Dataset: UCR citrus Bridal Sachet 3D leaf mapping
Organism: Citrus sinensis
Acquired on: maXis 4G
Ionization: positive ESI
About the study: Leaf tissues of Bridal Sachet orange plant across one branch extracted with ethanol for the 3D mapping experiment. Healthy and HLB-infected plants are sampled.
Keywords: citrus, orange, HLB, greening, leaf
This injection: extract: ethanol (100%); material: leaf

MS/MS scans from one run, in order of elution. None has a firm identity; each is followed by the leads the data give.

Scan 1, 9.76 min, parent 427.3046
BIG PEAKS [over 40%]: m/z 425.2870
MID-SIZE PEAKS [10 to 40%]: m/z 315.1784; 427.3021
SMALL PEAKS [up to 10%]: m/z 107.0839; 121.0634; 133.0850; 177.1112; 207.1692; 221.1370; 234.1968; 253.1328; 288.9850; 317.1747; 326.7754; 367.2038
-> Best ion formula, uncertain: C24H43O6+. A better scan would help confirm this.

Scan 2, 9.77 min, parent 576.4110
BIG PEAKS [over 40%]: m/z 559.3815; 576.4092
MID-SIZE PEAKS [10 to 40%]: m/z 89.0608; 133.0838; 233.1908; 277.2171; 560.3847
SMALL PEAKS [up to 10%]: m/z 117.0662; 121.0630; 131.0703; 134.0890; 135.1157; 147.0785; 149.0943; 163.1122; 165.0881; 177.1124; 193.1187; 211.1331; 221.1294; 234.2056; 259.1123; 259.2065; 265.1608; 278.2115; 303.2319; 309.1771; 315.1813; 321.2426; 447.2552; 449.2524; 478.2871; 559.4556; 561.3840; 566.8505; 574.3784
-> [M+NH4]+ of C30H54O9, probably Anapoe-X-114, CC(C)(C)CC(C)(C)c1ccc(OCCOCCOCCOCCOCCOCCOCCOCCO)cc1. Class: Benzene and substituted derivatives.
Structure candidates for C30H54O9 [M+NH4]+, most likely first: 0.72 Anapoe-X-114, CC(C)(C)CC(C)(C)c1ccc(OCCOCCOCCOCCOCCOCCOCCOCCO)cc1 | 0.04 CCCCCCCCc1ccc(OCCOCCOCCOCCOCCOCCOCCOCCO)cc1 | 0.24 other
Peak assignments: 576.4092 precursor | 559.3815 C30H55O9+ (NH3 lost) | 447.2552 C22H39O9+ from *c1ccc(OCCOCCOCCOCCOCCOCCOCCOCCO)cc1 | 278.2115 C17H28NO2+ | 277.2171 C18H29O2+ from *CCOCCOc1ccc(C(C)(C)CC(C)(C)C)cc1 | 259.1123 C19H15O+ | 233.1908 C16H25O+ from *CCOc1ccc(C(C)(C)CC(C)(C)C)cc1 | 211.1331 C12H19O3+ | 177.1124 C8H17O4+ from *CCOCCOCCOCCO | 163.1122 C11H15O+ | 149.0943 C10H13O+ | 147.0785 C10H11O+ | 133.0838 C6H13O3+ from *CCOCCOCCO | 131.0703 C6H11O3+ | 121.0630 C8H9O+ | 89.0608 C4H9O2+ from *CCOCCO

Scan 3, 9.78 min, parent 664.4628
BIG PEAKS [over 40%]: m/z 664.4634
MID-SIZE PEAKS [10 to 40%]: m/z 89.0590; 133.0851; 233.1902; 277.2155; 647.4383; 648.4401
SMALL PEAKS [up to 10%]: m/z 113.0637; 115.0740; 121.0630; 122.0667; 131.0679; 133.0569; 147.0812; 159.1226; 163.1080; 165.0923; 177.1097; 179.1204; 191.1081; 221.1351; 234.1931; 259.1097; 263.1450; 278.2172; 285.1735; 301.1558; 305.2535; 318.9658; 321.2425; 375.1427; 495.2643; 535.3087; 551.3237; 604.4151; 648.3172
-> [M+NH4]+ of C34H62O11; best candidate, uncertain: Oxtoxynol-10, CC(C)(C)CC(C)(C)c1ccc(OCCOCCOCCOCCOCCOCCOCCOCCOCCOCCO)cc1. Class: Benzene and substituted derivatives.
Structure candidates for C34H62O11 [M+NH4]+, most likely first: 0.57 Oxtoxynol-10, CC(C)(C)CC(C)(C)c1ccc(OCCOCCOCCOCCOCCOCCOCCOCCOCCOCCO)cc1 | 0.10 CCCCCCCCc1ccc(OCCOCCOCCOCCOCCOCCOCCOCCOCCOCCO)cc1 | 0.04 CCCCCC(C)(C)c1ccc(OCCOCCOCCOCCOCCOCCOCCOCCOCCOCCO)cc1 | 0.29 other
Peak assignments: 664.4634 precursor | 647.4383 C34H63O11+ (NH3 lost) | 535.3087 C26H47O11+ (C8H19N lost) | 321.2425 C20H33O3+ | 301.1558 C22H21O+ | 277.2155 C18H29O2+ | 259.1097 C19H15O+ | 233.1902 C16H25O+ | 147.0812 C10H11O+ | 133.0851 C6H13O3+ | 121.0630 C8H9O+ | 115.0740 C6H11O2+ | 89.0590 C4H9O2+

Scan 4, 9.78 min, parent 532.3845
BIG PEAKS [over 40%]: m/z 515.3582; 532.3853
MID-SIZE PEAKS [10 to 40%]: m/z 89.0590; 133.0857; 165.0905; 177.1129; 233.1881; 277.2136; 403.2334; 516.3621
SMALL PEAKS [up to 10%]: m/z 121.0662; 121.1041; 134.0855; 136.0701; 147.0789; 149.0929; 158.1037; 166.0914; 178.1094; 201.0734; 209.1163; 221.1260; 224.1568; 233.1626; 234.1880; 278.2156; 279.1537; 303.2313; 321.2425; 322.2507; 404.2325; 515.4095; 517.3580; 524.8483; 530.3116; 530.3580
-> [M+NH4]+ of C28H50O8, probably CC(C)(C)CC(C)(C)c1ccc(OCCOCCOCCOCCOCCOCCOCCO)cc1. Class: Benzene and substituted derivatives.
Structure candidates for C28H50O8 [M+NH4]+, most likely first: 0.75 CC(C)(C)CC(C)(C)c1ccc(OCCOCCOCCOCCOCCOCCOCCO)cc1 | 0.04 CCCCCC(C)(C)c1ccc(OCCOCCOCCOCCOCCOCCOCCO)cc1 | 0.21 other
Peak assignments: 532.3853 precursor | 515.3582 C28H51O8+ (NH3 lost) | 403.2334 C20H35O8+ from *c1ccc(OCCOCCOCCOCCOCCOCCOCCO)cc1 | 277.2136 C18H29O2+ from *CCOCCOc1ccc(C(C)(C)CC(C)(C)C)cc1 | 233.1881 C16H25O+ from *CCOc1ccc(C(C)(C)CC(C)(C)C)cc1 | 209.1163 C12H17O3+ | 165.0905 C10H13O2+ | 147.0789 C10H11O+

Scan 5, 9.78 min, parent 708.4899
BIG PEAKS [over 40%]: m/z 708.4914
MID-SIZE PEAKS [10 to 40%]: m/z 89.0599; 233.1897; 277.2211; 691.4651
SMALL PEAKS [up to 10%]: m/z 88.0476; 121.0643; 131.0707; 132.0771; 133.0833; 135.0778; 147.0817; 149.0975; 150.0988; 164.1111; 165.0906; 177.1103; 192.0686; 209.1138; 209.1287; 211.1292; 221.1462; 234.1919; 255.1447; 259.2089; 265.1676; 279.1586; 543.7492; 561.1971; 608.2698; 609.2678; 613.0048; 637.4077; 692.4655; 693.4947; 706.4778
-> Best ion formula, uncertain: C36H70NO12+.
Peak assignments: 708.4914 precursor | 691.4651 C36H67O12+ (NH3 lost) | 637.4077 C32H61O12+ (C4H9N lost) | 279.1586 C16H23O4+ | 255.1447 C10H23O7+ | 233.1897 C16H25O+ | 177.1103 C8H17O4+ | 165.0906 C10H13O2+ | 131.0707 C6H11O3+ | 121.0643 C8H9O+ | 89.0599 C4H9O2+

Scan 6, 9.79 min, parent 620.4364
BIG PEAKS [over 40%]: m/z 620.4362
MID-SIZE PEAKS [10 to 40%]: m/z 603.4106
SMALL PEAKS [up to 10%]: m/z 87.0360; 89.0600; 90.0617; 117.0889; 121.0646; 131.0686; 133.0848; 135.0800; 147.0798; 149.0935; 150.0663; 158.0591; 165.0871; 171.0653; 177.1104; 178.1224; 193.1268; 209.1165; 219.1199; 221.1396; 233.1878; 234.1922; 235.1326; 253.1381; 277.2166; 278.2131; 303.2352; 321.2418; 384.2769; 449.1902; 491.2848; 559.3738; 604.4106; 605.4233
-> [M+NH4]+ of C32H58O10; best candidate, uncertain: Igepal CA, CC(C)(C)CC(C)(C)c1ccc(OCCOCCOCCOCCOCCOCCOCCOCCOCCO)cc1. Class: Benzene and substituted derivatives.
Structure candidates for C32H58O10 [M+NH4]+, most likely first: 0.58 Igepal CA, CC(C)(C)CC(C)(C)c1ccc(OCCOCCOCCOCCOCCOCCOCCOCCOCCO)cc1 | 0.13 CCCCCCCCc1ccc(OCCOCCOCCOCCOCCOCCOCCOCCOCCO)cc1 | 0.29 other
Peak assignments: 620.4362 precursor | 603.4106 C32H59O10+ (NH3 lost) | 491.2848 C24H43O10+ (C8H19N lost) | 321.2418 C20H33O3+ | 278.2131 C17H28NO2+ | 277.2166 C18H29O2+ | 233.1878 C16H25O+ | 209.1165 C12H17O3+ | 177.1104 C8H17O4+ | 147.0798 C10H11O+ | 135.0800 C9H11O+ | 133.0848 C6H13O3+ | 131.0686 C6H11O3+ | 121.0646 C8H9O+ | 89.0600 C4H9O2+

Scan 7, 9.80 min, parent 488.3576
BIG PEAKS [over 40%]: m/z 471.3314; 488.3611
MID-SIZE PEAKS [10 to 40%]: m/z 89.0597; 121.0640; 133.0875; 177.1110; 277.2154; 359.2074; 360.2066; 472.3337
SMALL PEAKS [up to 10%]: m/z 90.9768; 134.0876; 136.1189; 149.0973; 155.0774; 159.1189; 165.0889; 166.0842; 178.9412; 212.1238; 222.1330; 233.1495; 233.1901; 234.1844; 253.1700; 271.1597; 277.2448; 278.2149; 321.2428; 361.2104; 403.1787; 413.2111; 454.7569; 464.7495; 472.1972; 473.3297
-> [M+NH4]+ of C26H46O7, probably CC(C)(C)CC(C)(C)c1ccc(OCCOCCOCCOCCOCCOCCO)cc1. Class: Benzene and substituted derivatives.
Structure candidates for C26H46O7 [M+NH4]+, most likely first: 0.74 CC(C)(C)CC(C)(C)c1ccc(OCCOCCOCCOCCOCCOCCO)cc1 | 0.26 other
Peak assignments: 488.3611 precursor | 471.3314 C26H47O7+ (NH3 lost) | 359.2074 C18H31O7+ from *c1ccc(OCCOCCOCCOCCOCCOCCO)cc1 | 233.1901 C16H25O+ from *CCOc1ccc(C(C)(C)CC(C)(C)C)cc1 | 166.0842 C9H12NO2+ | 165.0889 C10H13O2+ | 121.0640 C8H9O+

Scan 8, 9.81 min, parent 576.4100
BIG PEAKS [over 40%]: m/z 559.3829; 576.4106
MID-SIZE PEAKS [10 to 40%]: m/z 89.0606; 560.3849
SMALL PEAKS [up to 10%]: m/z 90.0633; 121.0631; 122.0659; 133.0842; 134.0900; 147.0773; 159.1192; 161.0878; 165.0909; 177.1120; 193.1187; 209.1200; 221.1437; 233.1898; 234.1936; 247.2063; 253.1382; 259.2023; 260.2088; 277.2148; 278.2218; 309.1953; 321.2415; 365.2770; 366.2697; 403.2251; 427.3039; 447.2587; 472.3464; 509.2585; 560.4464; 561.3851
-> [M+NH4]+ of C30H54O9, probably Anapoe-X-114, CC(C)(C)CC(C)(C)c1ccc(OCCOCCOCCOCCOCCOCCOCCOCCO)cc1. Class: Benzene and substituted derivatives.
Structure candidates for C30H54O9 [M+NH4]+, most likely first: 0.74 Anapoe-X-114, CC(C)(C)CC(C)(C)c1ccc(OCCOCCOCCOCCOCCOCCOCCOCCO)cc1 | 0.04 CCCCCCCCc1ccc(OCCOCCOCCOCCOCCOCCOCCOCCO)cc1 | 0.22 other
Peak assignments: 576.4106 precursor | 559.3829 C30H55O9+ (NH3 lost) | 447.2587 C22H39O9+ from *c1ccc(OCCOCCOCCOCCOCCOCCOCCOCCO)cc1 | 277.2148 C18H29O2+ from *CCOCCOc1ccc(C(C)(C)CC(C)(C)C)cc1 | 233.1898 C16H25O+ from *CCOc1ccc(C(C)(C)CC(C)(C)C)cc1 | 177.1120 C8H17O4+ from *CCOCCOCCOCCO | 165.0909 C10H13O2+ | 133.0842 C6H13O3+ from *CCOCCOCCO | 121.0631 C8H9O+ | 89.0606 C4H9O2+ from *CCOCCO

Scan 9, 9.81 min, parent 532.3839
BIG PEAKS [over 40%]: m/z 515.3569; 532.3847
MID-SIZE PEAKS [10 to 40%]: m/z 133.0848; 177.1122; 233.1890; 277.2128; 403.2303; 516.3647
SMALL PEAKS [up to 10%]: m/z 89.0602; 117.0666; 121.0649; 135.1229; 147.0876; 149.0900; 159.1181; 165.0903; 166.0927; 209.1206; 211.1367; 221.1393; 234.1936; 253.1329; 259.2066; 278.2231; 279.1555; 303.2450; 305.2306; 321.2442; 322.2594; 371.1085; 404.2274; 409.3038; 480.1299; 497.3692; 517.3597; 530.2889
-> [M+NH4]+ of C28H50O8, probably CC(C)(C)CC(C)(C)c1ccc(OCCOCCOCCOCCOCCOCCOCCO)cc1. Class: Benzene and substituted derivatives.
Structure candidates for C28H50O8 [M+NH4]+, most likely first: 0.74 CC(C)(C)CC(C)(C)c1ccc(OCCOCCOCCOCCOCCOCCOCCO)cc1 | 0.04 CCCCCC(C)(C)c1ccc(OCCOCCOCCOCCOCCOCCOCCO)cc1 | 0.22 other
Peak assignments: 532.3847 precursor | 515.3569 C28H51O8+ (NH3 lost) | 404.2274 C19H34NO8+ (C9H20 lost) | 403.2303 C20H35O8+ from *c1ccc(OCCOCCOCCOCCOCCOCCOCCO)cc1 | 305.2306 C16H33O5+ | 277.2128 C18H29O2+ from *CCOCCOc1ccc(C(C)(C)CC(C)(C)C)cc1 | 259.2066 C18H27O+ | 233.1890 C16H25O+ from *CCOc1ccc(C(C)(C)CC(C)(C)C)cc1 | 165.0903 C10H13O2+ | 121.0649 C8H9O+

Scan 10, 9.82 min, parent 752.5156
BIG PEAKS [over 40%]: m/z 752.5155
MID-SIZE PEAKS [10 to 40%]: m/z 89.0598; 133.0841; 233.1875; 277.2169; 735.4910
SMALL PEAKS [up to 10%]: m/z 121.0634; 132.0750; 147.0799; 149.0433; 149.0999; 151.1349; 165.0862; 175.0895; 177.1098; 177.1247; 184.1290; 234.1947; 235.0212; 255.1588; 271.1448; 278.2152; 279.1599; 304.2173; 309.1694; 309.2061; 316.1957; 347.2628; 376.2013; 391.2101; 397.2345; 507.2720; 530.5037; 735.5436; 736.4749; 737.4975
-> Best ion formula, uncertain: C38H74NO13+.
Peak assignments: 752.5155 precursor | 736.4749 C37H70NO13+ (CH4 lost) | 735.4910 C38H71O13+ (NH3 lost) | 397.2345 C25H33O4+ | 391.2101 C22H31O6+ | 309.2061 C18H29O4+ | 309.1694 C17H25O5+ | 279.1599 C16H23O4+ | 277.2169 C18H29O2+ | 271.1448 C21H19+ | 255.1588 C14H23O4+ | 235.0212 C11H7O6+ | 233.1875 C16H25O+ | 177.1098 C8H17O4+ | 149.0433 C5H9O5+ | 147.0799 C10H11O+ | 133.0841 C6H13O3+ | 121.0634 C8H9O+ | 89.0598 C4H9O2+

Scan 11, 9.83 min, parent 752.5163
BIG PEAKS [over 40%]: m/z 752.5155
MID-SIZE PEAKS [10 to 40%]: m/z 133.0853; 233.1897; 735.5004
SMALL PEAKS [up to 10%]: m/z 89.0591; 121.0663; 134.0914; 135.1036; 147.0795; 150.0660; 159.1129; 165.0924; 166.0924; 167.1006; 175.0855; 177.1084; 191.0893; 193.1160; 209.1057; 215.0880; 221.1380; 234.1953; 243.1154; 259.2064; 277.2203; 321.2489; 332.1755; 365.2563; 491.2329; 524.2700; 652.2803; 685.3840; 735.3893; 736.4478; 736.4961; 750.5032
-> Best ion formula, uncertain: C38H74NO13+. A better scan would help confirm this.
Peak assignments: 752.5155 precursor | 524.2700 C23H42NO12+ | 259.2064 C18H27O+ | 243.1154 C19H15+ | 233.1897 C16H25O+ | 221.1380 C10H21O5+ | 191.0893 C8H15O5+ | 147.0795 C10H11O+ | 133.0853 C6H13O3+ | 89.0591 C4H9O2+

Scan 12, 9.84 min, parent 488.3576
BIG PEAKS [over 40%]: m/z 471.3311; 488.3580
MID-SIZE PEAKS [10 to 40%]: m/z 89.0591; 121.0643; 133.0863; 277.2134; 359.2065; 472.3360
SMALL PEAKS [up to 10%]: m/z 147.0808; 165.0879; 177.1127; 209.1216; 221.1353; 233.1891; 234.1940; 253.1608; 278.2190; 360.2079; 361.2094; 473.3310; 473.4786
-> [M+NH4]+ of C26H46O7, probably CC(C)(C)CC(C)(C)c1ccc(OCCOCCOCCOCCOCCOCCO)cc1. Class: Benzene and substituted derivatives.
Structure candidates for C26H46O7 [M+NH4]+, most likely first: 0.75 CC(C)(C)CC(C)(C)c1ccc(OCCOCCOCCOCCOCCOCCO)cc1 | 0.25 other
Peak assignments: 488.3580 precursor | 471.3311 C26H47O7+ (NH3 lost) | 359.2065 C18H31O7+ from *c1ccc(OCCOCCOCCOCCOCCOCCO)cc1 | 233.1891 C16H25O+ from *CCOc1ccc(C(C)(C)CC(C)(C)C)cc1 | 221.1353 C10H21O5+ from *CCOCCOCCOCCOCCO | 121.0643 C8H9O+

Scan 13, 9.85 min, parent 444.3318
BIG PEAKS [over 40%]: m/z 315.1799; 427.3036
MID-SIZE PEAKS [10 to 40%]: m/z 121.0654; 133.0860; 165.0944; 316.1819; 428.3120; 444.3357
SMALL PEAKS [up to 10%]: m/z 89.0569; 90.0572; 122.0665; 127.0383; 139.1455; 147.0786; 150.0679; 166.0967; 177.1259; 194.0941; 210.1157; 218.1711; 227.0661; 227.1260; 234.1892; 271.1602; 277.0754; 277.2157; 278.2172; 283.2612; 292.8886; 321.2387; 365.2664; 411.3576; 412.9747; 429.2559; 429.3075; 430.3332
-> [M+NH4]+ of C24H42O6, probably CC(C)(C)CC(C)(C)c1ccc(OCCOCCOCCOCCOCCO)cc1. Class: Benzene and substituted derivatives.
Structure candidates for C24H42O6 [M+NH4]+, most likely first: 0.72 CC(C)(C)CC(C)(C)c1ccc(OCCOCCOCCOCCOCCO)cc1 | 0.05 CCCCCC(C)(C)c1ccc(OCCOCCOCCOCCOCCO)cc1 | 0.23 other
Peak assignments: 427.3036 C24H43O6+ (NH3 lost) | 315.1799 C16H27O6+ from *c1ccc(OCCOCCOCCOCCOCCO)cc1 | 227.1260 C12H19O4+ | 177.1259 C12H17O+ | 147.0786 C10H11O+ | 121.0654 C8H9O+

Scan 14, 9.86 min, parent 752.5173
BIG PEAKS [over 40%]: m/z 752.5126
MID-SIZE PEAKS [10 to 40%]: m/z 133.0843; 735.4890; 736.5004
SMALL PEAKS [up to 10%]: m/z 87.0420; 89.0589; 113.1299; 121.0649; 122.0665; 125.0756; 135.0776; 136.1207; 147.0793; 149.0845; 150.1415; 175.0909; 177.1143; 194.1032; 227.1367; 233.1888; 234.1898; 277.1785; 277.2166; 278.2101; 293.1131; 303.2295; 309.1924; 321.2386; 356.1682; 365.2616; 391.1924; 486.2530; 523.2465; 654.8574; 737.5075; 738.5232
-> Best ion formula, uncertain: C38H74NO13+. A better scan would help confirm this.
Structure candidates for C38H70O13 [M+NH4]+, most likely first: 0.10 CCCCCCCCc1ccc(OCCOCCOCCOCCOCCOCCOCCOCCOCCOCCOCCOCCO)cc1 | 0.03 CCCCCCCCOCCOCCOCCOCCOCCOCCOCCOCCOCCOCCOCCOCCOc1ccccc1 | 0.87 other
Peak assignments: 752.5126 precursor | 735.4890 C38H71O13+ (NH3 lost) | 486.2530 C20H40NO12+ | 356.1682 C17H26NO7+ | 321.2386 C20H33O3+ | 303.2295 C20H31O2+ | 278.2101 C17H28NO2+ | 277.2166 C18H29O2+ | 277.1785 C17H25O3+ | 233.1888 C16H25O+ | 194.1032 C7H16NO5+ | 147.0793 C10H11O+ | 133.0843 C6H13O3+ | 121.0649 C8H9O+ | 89.0589 C4H9O2+

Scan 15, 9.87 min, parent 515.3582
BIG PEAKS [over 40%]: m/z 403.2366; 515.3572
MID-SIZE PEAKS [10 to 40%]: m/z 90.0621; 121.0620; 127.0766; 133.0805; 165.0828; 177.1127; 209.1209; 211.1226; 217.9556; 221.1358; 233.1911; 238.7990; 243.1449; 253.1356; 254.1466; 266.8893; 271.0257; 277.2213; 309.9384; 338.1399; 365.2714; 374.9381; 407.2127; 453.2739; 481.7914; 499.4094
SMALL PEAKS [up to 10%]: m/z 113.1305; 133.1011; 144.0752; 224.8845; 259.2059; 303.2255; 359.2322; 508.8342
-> Best ion formula, uncertain: C28H51O8+. A better scan would help confirm this. Much of the strong signal is not assigned to this ion.

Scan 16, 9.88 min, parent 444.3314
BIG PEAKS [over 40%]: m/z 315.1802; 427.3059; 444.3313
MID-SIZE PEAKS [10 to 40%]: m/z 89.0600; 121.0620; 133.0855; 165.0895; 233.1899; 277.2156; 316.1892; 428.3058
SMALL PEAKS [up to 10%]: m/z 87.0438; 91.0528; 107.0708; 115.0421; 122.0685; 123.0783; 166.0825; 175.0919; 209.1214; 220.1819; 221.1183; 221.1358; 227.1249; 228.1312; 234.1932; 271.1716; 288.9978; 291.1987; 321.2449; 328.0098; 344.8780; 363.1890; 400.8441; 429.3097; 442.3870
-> [M+NH4]+ of C24H42O6, probably CC(C)(C)CC(C)(C)c1ccc(OCCOCCOCCOCCOCCO)cc1. Class: Benzene and substituted derivatives.
Structure candidates for C24H42O6 [M+NH4]+, most likely first: 0.72 CC(C)(C)CC(C)(C)c1ccc(OCCOCCOCCOCCOCCO)cc1 | 0.05 CCCCCC(C)(C)c1ccc(OCCOCCOCCOCCOCCO)cc1 | 0.23 other
Peak assignments: 444.3313 precursor | 427.3059 C24H43O6+ (NH3 lost) | 315.1802 C16H27O6+ from *c1ccc(OCCOCCOCCOCCOCCO)cc1 | 233.1899 C16H25O+ from *CCOc1ccc(C(C)(C)CC(C)(C)C)cc1 | 165.0895 C10H13O2+ | 91.0528 C7H7+
